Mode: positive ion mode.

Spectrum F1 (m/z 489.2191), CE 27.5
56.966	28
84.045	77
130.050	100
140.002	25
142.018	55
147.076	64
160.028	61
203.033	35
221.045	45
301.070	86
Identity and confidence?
Fragments with one fitting formula: 147.076 C5H11N2O3+, 130.050 C5H8NO3+, 84.045 C4H6NO+. Possible markers: 84.045 (glutamate or glutamine fragment). No confident formula. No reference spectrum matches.

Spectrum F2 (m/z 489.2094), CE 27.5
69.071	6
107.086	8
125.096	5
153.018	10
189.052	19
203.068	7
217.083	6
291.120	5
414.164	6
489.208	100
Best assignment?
Tentative composition C24H34NaO9+. Estimated probability 0.82.
Peak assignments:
69.071 C5H9+
107.086 C8H11+
125.096 C8H13O+
153.018 C7H5O4+
189.052 C9H10NaO3+
203.068 C10H12NaO3+
217.083 C11H14NaO3+
291.120 C14H20NaO5+
489.208 precursor

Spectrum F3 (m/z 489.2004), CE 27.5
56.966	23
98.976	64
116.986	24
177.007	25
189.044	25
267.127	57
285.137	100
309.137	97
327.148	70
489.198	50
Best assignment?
Neutral losses: C6H10O5 to 327.148, C6H12O6 to 309.137. No confident formula. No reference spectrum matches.

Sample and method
Source given for the study: Stachyurus yunnanensis
Mass spectrometer: Q Exactive
Data set: Reference metabolome of Stachyurus yunnanensis, several tissues, redundant spectra removed
